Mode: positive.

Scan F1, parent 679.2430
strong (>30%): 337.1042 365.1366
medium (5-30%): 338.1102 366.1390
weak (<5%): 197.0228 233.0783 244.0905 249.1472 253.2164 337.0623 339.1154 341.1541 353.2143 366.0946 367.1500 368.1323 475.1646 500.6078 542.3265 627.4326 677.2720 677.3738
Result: Tentative composition C35H35N8O5S+. A better scan would help confirm this. Estimated probability 0.73. It comes off at 4.8 min.
Chance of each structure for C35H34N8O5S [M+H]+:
- 0.16 [C-]#[N+]C(=Cc1cc2c(s1)-c1ccc(N(C)CCOC(=O)NCc3ccc(COc4nc(N)nc5nc[nH]c45)cc3)cc1C2(C)C)C(=O)OC
- 0.08 COC(=O)C(C#N)=Cc1cc2c(s1)-c1ccc(N(C)CCOC(=O)NCc3ccc(COc4nc(N)nc5nc[nH]c45)cc3)cc1C2(C)C
- 0.76 other

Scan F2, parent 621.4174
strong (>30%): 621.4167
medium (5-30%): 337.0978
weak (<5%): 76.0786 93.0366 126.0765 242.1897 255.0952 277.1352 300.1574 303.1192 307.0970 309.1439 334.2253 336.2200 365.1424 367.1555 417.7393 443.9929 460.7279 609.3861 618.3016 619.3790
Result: Tentative composition C30H62NaO11+. This ion alone may not settle the call. It comes off at 4.9 min.

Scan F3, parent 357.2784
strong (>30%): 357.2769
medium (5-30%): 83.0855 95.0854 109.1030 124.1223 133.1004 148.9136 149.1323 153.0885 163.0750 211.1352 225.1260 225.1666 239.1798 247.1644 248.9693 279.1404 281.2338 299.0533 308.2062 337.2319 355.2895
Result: Tentative composition C24H37O2+. It comes off at 4.9 min.

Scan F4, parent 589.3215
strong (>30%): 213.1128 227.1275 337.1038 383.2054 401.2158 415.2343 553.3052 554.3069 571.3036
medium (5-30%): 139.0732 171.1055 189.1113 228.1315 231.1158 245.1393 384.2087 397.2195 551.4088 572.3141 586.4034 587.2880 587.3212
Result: Composition C29H49O12+; not identified further. A better scan would help confirm this. It comes off at 4.9 min.

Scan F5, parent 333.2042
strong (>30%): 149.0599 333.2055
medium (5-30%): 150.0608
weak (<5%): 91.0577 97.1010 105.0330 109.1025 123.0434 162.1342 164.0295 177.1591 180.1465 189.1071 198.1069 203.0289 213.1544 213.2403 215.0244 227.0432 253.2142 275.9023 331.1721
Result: Tentative composition C20H29O4+. A better scan would help confirm this. Estimated probability 0.89. It comes off at 4.9 min.
Assigned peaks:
- 333.2055 C20H29O4+ precursor
- 149.0599 C9H9O2+

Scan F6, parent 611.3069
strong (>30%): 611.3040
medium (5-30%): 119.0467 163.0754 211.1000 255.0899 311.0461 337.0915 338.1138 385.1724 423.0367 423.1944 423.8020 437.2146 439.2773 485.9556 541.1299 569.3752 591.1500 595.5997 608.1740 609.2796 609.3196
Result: Tentative composition C29H48NaO12+. A better scan would help confirm this. It comes off at 4.9 min.

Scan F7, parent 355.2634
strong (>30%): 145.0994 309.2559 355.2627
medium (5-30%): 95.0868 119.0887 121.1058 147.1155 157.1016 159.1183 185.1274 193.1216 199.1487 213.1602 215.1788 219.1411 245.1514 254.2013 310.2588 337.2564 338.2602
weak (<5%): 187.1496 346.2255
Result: Composition C24H35O2+; not identified further. May be an in-source fragment. It comes off at 4.9 min.

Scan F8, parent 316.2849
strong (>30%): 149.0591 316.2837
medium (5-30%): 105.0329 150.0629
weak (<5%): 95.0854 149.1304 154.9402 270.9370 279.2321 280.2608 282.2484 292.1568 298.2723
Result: Tentative composition C18H38NO3+. It comes off at 5.0 min.

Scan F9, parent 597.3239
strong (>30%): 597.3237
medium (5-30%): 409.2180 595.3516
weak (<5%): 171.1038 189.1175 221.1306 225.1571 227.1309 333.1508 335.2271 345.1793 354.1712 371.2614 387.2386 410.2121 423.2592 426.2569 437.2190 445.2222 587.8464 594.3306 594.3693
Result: Composition C29H50NaO11+; not identified further. A better scan would help confirm this. It comes off at 5.0 min.

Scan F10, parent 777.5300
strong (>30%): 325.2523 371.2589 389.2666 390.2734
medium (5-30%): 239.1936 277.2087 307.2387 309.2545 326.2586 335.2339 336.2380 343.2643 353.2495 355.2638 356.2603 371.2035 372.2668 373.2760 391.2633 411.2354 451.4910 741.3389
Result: Tentative composition C48H73O8+. A better scan would help confirm this. It comes off at 5.0 min.

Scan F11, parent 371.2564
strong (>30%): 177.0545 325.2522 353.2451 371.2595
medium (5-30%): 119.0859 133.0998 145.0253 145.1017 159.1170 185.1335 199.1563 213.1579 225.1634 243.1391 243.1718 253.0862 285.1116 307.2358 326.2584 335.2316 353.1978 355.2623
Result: Composition C24H35O3+; not identified further. A better scan would help confirm this. It comes off at 5.0 min.

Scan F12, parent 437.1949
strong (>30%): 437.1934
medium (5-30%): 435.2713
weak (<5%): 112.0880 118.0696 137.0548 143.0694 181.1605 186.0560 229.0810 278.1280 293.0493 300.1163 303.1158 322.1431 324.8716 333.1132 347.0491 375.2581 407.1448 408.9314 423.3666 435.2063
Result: Tentative composition C24H30NaO6+. A better scan would help confirm this. It comes off at 5.0 min.

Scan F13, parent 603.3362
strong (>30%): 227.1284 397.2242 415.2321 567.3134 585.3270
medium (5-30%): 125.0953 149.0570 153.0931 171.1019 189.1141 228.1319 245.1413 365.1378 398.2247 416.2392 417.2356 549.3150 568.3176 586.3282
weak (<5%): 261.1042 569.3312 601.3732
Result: Tentative composition C30H51O12+. It comes off at 5.1 min.
Assigned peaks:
- 585.3270 C30H49O11+ loss of H2O
- 416.2392 C21H36O8+•
- 415.2321 C21H35O8+
- 227.1284 C12H19O4+
- 171.1019 C9H15O3+
- 125.0953 C8H13O+

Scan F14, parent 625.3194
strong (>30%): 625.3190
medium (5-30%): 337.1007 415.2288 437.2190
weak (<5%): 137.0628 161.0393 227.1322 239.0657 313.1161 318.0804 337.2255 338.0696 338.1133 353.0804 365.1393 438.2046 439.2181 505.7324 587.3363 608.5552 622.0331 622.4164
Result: Tentative composition C30H50NaO12+. A better scan would help confirm this. It comes off at 5.1 min.

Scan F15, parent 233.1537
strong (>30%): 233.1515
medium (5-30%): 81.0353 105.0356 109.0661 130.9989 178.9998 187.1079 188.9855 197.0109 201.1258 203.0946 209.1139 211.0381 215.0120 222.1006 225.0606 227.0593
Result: Tentative composition C15H21O2+. May be an in-source fragment. It comes off at 5.1 min.

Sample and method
Organism: Homo sapiens
Mass spectrometer: maXis
Material: feces
Project: Danone fermentation study
Keywords: fecal, fermentation, fermented foods
Repository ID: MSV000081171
